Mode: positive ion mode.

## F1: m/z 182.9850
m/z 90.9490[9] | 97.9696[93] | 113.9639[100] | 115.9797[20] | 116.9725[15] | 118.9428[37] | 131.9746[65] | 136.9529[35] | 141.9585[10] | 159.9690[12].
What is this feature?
Reads as inorganic or metal-containing ion. Eluted at 12.4 min.

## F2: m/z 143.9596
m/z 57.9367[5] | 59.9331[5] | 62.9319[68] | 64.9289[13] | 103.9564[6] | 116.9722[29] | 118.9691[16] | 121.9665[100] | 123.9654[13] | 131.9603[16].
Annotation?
Reads as inorganic or metal-containing ion. Eluted at 11.1 min.

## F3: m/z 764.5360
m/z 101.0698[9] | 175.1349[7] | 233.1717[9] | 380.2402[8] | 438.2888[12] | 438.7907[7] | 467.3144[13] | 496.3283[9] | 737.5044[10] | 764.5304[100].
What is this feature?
Fragments with one fitting formula: 101.0698 C4H9N2O+. No confident formula. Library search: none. Eluted at 11.3 min.

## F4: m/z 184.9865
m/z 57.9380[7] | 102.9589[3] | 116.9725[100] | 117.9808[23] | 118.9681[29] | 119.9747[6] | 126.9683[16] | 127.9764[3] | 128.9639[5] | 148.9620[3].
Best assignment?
Reads as inorganic or metal-containing ion. Eluted at 10.6 min.

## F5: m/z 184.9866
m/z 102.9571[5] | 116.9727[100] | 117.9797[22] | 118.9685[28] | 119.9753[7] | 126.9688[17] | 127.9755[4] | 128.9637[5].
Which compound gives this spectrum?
Reads as inorganic or metal-containing ion. Eluted at 11.2 min.

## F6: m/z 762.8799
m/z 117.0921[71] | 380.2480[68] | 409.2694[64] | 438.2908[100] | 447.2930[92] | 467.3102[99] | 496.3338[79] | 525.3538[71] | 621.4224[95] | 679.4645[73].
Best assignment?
No confident formula. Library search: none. Eluted at 10.8 min.

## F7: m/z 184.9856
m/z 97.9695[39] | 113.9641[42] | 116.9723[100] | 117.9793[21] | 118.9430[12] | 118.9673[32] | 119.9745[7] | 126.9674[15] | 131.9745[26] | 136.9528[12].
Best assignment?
Reads as inorganic or metal-containing ion. Eluted at 12.2 min.

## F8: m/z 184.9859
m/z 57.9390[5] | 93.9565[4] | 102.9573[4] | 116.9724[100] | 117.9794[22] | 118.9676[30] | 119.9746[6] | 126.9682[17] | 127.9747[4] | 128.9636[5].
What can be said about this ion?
Reads as inorganic or metal-containing ion. Eluted at 11.7 min.

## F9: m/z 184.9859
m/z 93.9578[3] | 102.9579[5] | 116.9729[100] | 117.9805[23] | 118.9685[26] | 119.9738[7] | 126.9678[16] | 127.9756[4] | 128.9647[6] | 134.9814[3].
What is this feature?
Reads as inorganic or metal-containing ion. Eluted at 10.2 min.

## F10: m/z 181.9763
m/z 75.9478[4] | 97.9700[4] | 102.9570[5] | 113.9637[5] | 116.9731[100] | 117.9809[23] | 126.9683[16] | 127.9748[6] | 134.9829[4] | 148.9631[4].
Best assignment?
Reads as inorganic or metal-containing ion. Eluted at 11.1 min.

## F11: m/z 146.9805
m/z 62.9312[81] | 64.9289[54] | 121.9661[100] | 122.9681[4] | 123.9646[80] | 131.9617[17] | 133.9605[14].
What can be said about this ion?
Reads as inorganic or metal-containing ion. Eluted at 12.2 min.

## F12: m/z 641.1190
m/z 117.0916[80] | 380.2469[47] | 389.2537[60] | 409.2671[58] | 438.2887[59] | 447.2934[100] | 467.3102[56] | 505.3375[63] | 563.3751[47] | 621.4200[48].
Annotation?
No confident formula. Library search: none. Eluted at 11.0 min.

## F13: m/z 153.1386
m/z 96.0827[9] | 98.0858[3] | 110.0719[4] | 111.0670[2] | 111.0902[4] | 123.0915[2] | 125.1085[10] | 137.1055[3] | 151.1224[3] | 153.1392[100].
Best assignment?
The ion is C9H17N2+. Eluted at 12.1 min.

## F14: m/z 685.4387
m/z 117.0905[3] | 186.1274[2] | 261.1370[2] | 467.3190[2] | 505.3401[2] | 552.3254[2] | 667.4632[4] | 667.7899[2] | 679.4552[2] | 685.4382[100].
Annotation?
Ion formula probably C42H63NaO4P+. Another ion of the same compound would help confirm this. Eluted at 11.4 min.

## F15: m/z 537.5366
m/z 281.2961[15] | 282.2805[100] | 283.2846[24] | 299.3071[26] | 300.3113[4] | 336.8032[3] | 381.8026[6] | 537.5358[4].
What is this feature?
Tentatively N-[2-(hexadecanoylamino)ethyl]hexadecanamide, CCCCCCCCCCCCCCCC(=O)NCCNC(=O)CCCCCCCCCCCCCCC or a related isomer (C34H68N2O2, [M+H]+). Class: Fatty Acyls. Eluted at 11.3 min.
Peak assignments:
  281.2961 C18H37N2+
  282.2805 C18H36NO+
  299.3071 C18H39N2O+
  537.5358 precursor
Structure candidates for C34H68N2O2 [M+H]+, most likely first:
  66% N-[2-(hexadecanoylamino)ethyl]hexadecanamide, CCCCCCCCCCCCCCCC(=O)NCCNC(=O)CCCCCCCCCCCCCCC
  34% not listed

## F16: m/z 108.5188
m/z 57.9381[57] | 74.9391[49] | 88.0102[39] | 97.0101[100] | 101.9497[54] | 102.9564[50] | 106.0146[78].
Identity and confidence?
Reads as inorganic or metal-containing ion. A better scan would help confirm this. Eluted at 10.6 min.

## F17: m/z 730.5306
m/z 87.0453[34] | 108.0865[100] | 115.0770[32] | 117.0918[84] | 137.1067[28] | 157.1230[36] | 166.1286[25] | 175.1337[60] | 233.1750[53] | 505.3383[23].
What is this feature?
Fragments with one fitting formula: 115.0770 C6H11O2+, 87.0453 C4H7O2+. No confident formula. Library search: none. Eluted at 10.3 min.

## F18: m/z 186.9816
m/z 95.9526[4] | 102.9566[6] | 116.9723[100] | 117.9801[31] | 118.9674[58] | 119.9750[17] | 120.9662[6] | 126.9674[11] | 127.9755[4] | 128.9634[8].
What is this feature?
Reads as inorganic or metal-containing ion. Eluted at 11.9 min.

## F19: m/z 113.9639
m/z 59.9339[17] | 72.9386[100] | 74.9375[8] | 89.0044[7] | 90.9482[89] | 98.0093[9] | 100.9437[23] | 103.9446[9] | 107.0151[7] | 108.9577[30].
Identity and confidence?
Reads as inorganic or metal-containing ion. Eluted at 12.2 min.

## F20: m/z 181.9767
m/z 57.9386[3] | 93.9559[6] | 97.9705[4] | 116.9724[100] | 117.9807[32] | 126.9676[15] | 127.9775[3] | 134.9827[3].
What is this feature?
Reads as inorganic or metal-containing ion. Eluted at 10.7 min.

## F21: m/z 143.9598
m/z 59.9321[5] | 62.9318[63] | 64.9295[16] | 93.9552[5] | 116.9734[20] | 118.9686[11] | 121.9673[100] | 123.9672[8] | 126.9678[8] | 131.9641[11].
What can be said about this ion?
Reads as inorganic or metal-containing ion. Eluted at 10.6 min.

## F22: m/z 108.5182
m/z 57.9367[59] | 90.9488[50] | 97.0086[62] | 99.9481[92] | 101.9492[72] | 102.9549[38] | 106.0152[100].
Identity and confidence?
Reads as inorganic or metal-containing ion. A better scan would help confirm this. Eluted at 12.1 min.

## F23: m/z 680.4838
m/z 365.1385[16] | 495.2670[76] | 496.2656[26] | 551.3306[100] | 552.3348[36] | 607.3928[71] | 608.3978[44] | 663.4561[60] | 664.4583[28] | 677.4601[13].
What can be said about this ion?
Ion formula probably C42H67NO4P+. Eluted at 11.4 min.
Peak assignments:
  495.2670 C30H40O4P+
  496.2656 C29H39NO4P+
  551.3306 C34H48O4P+
  607.3928 C38H56O4P+ (loss of C4H11N)
  663.4561 C42H64O4P+ (loss of NH3)

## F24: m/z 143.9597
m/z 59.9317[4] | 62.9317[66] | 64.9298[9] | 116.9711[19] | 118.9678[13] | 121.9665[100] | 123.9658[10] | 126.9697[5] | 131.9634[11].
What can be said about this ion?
Reads as inorganic or metal-containing ion. Eluted at 11.8 min.

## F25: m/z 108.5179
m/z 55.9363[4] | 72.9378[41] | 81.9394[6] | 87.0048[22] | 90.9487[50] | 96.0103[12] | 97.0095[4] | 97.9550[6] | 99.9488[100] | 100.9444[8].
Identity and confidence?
Reads as inorganic or metal-containing ion. Eluted at 12.5 min.

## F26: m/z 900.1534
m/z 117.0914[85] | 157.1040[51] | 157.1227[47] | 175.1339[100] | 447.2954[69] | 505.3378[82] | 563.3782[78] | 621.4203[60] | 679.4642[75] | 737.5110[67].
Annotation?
No confident formula. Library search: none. Eluted at 10.6 min.

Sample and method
Sample origin: Homo sapiens
MS platform: maXis
Preparation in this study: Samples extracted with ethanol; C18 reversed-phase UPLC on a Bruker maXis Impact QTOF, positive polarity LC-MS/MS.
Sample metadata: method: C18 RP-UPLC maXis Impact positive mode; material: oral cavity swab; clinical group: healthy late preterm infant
